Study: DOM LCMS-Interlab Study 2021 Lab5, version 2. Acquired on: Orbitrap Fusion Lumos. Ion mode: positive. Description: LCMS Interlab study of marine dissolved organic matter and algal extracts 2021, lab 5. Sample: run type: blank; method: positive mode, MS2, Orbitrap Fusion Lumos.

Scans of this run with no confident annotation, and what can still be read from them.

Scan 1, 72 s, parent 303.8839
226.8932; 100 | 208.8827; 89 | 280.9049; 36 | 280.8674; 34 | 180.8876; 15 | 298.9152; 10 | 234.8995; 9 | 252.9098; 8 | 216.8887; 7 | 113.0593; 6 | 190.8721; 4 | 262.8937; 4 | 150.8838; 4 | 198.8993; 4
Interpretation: Reads as inorganic or metal-containing ion. Confidence 0.80.

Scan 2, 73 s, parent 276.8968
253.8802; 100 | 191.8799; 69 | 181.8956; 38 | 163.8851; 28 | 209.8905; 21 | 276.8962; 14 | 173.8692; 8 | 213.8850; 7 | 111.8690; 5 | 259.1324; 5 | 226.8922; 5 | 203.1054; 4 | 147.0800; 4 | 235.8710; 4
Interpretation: Reads as inorganic or metal-containing ion. Confidence 0.80.

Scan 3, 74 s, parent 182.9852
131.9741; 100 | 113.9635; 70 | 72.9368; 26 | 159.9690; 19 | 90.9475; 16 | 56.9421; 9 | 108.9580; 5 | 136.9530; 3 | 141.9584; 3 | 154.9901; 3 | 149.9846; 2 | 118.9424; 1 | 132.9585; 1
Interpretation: Reads as inorganic or metal-containing ion. Confidence 0.80.

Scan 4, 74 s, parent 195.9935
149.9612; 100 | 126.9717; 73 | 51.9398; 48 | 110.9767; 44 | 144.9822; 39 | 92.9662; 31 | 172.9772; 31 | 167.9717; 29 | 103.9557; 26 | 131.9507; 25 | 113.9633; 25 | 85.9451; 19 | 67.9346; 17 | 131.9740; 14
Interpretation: Reads as inorganic or metal-containing ion. Confidence 0.80.

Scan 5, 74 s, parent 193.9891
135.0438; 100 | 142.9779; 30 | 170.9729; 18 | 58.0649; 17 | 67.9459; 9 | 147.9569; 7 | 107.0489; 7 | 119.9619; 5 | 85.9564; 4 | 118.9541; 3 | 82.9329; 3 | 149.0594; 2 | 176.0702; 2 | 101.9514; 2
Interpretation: Reads as calcium adduct ion (CaC4H9NO3Cl+). Confidence 0.58.

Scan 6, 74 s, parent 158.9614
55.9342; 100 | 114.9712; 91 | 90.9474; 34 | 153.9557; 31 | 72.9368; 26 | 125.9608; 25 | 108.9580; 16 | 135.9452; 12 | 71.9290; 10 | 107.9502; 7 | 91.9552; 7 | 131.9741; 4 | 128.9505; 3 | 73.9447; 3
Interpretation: Reads as inorganic or metal-containing ion. Confidence 0.80.

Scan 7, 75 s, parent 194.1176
135.0438; 100 = C8H7O2+ (C3H9N lost) | 194.1173; 67 = precursor | 142.9779; 28 | 170.9728; 18 | 58.0650; 18 = C3H8N+ (C8H8O2 lost) | 67.9459; 9 | 147.9568; 8 | 107.0488; 7 = C7H7O+ (C4H9NO lost) | 85.9564; 4 | 119.9620; 3 | 118.9542; 3 | 82.9329; 3 | 160.9888; 2 | 149.0596; 2
Interpretation: C11H16NO2+; most likely C11H15NO2 as [M+H]+. No structure assigned. A better scan would help confirm this. Confidence 0.74.

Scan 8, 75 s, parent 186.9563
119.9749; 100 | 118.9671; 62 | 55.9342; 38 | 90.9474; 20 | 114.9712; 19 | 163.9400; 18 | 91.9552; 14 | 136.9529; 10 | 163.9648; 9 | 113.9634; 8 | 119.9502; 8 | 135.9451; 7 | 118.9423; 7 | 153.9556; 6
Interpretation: Reads as inorganic or metal-containing ion. Confidence 0.80.

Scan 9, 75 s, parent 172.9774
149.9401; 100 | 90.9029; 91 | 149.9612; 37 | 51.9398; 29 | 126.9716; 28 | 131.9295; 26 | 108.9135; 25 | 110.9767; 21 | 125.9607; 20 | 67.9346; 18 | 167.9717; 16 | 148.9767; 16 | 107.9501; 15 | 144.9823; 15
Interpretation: Reads as inorganic or metal-containing ion. Confidence 0.80.

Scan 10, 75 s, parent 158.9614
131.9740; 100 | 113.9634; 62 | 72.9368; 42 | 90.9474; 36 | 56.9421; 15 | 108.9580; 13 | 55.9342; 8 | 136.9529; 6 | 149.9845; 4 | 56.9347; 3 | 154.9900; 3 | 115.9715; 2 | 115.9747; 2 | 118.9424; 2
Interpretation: Reads as inorganic or metal-containing ion. Confidence 0.80.

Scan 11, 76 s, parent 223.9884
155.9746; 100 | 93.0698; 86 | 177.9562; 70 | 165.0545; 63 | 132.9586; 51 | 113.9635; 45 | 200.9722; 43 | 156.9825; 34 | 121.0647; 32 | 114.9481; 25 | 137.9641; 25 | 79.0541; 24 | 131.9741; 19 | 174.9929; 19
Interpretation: Reads as inorganic or metal-containing ion. Confidence 0.80.

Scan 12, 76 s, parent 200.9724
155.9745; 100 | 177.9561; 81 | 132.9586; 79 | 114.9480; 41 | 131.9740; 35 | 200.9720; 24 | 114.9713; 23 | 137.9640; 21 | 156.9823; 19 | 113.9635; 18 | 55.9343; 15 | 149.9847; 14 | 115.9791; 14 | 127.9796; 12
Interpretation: Reads as inorganic or metal-containing ion. Confidence 0.80.

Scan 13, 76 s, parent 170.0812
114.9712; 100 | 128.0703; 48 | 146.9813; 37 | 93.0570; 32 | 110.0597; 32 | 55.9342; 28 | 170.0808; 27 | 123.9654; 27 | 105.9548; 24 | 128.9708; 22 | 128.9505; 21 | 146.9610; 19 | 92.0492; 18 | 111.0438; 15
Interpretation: Tentative composition C8H12NO3+.

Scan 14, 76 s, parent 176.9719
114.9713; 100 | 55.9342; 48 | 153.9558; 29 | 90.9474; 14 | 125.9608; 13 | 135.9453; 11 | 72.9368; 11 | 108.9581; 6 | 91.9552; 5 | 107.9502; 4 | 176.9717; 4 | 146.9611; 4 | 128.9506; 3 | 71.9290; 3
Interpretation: Reads as inorganic or metal-containing ion. Confidence 0.80.

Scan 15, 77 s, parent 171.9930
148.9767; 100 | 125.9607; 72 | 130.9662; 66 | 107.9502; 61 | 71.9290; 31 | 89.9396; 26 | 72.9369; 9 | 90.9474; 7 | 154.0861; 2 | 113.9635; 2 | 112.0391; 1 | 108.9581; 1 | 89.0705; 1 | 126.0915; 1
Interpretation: Reads as inorganic or metal-containing ion. Confidence 0.80.

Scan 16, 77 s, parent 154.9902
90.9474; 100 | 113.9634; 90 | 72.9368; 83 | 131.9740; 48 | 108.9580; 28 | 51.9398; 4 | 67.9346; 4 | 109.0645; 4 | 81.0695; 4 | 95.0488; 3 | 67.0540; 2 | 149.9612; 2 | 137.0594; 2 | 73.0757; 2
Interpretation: Reads as inorganic or metal-containing ion. Confidence 0.80.

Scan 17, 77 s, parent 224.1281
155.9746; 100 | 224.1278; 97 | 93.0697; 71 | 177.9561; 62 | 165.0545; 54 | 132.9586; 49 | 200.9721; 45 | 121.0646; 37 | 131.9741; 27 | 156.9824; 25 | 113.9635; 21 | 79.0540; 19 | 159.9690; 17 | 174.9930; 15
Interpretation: Tentative composition C12H18NO3+. Some main peaks are unassigned, so the spectrum may be mixed.

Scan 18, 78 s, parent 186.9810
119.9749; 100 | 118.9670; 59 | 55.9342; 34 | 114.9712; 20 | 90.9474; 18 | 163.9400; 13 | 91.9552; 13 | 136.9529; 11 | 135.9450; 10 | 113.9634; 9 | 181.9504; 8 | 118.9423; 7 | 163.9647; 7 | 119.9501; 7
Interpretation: Reads as inorganic or metal-containing ion. Confidence 0.80.

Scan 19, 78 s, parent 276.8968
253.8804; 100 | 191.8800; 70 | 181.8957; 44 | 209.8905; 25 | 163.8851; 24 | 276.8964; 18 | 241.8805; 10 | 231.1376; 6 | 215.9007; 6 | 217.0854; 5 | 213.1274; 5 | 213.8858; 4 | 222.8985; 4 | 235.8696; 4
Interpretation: Reads as inorganic or metal-containing ion. Confidence 0.80.

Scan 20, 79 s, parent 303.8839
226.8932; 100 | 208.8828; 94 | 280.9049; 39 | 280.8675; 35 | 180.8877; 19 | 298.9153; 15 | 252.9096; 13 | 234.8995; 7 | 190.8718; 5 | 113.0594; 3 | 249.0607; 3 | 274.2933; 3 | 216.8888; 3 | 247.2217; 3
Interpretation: Reads as inorganic or metal-containing ion. Confidence 0.80.

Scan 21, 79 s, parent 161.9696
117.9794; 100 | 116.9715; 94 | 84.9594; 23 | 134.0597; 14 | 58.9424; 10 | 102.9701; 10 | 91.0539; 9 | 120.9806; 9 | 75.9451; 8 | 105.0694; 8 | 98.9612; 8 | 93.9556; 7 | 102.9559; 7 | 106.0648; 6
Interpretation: Reads as inorganic or metal-containing ion. Confidence 0.80.

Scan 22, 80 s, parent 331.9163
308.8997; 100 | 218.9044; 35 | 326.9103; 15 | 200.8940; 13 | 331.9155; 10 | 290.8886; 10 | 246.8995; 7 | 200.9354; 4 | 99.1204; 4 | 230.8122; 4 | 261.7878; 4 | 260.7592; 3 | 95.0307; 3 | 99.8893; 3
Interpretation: Reads as inorganic or metal-containing ion. Confidence 0.80.

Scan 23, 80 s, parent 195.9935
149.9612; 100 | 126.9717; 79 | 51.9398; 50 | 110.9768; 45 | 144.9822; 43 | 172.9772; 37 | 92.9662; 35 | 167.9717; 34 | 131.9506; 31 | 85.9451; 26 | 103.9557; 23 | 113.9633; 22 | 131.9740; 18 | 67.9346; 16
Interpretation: Reads as inorganic or metal-containing ion. Confidence 0.80.

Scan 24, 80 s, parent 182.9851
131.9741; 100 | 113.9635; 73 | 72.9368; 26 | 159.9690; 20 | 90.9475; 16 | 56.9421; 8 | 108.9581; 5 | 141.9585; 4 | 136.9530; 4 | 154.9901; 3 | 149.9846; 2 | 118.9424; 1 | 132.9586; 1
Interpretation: Reads as inorganic or metal-containing ion. Confidence 0.80.

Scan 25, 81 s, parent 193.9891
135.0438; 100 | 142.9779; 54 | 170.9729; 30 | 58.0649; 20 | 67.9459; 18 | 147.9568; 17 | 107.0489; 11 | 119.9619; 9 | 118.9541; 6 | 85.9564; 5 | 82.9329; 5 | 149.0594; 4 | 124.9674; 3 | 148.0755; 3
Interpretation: Unknown.

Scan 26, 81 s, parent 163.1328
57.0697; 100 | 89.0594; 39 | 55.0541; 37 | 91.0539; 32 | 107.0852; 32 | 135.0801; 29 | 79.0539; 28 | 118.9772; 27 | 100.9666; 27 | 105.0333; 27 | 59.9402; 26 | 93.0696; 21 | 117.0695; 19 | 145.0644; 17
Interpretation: C8H19O3+; most likely C8H18O3 as [M+H]+. No structure assigned.

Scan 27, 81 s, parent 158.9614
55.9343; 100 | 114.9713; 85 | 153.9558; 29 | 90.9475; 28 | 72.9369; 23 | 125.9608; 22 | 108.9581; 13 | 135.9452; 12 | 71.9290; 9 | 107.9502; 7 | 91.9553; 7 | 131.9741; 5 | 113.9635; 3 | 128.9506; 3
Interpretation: Reads as inorganic or metal-containing ion. Confidence 0.80.

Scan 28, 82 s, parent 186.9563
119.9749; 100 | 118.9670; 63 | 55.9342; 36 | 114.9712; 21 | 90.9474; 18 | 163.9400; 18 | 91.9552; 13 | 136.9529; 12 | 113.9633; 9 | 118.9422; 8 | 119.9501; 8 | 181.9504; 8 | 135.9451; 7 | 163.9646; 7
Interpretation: Reads as inorganic or metal-containing ion. Confidence 0.80.

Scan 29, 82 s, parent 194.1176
135.0438; 100 = C8H7O2+ (C3H9N lost) | 194.1173; 87 = precursor | 142.9779; 40 | 170.9728; 28 | 58.0649; 21 = C3H8N+ (C8H8O2 lost) | 67.9459; 16 | 107.0489; 13 = C7H7O+ (C4H9NO lost) | 147.9568; 11 | 119.9618; 6 | 118.9539; 6 | 85.9563; 6 | 82.9329; 4 | 149.0596; 4 | 126.9829; 3
Interpretation: C11H16NO2+; most likely C11H15NO2 as [M+H]+. No structure assigned. A better scan would help confirm this. Confidence 0.75.
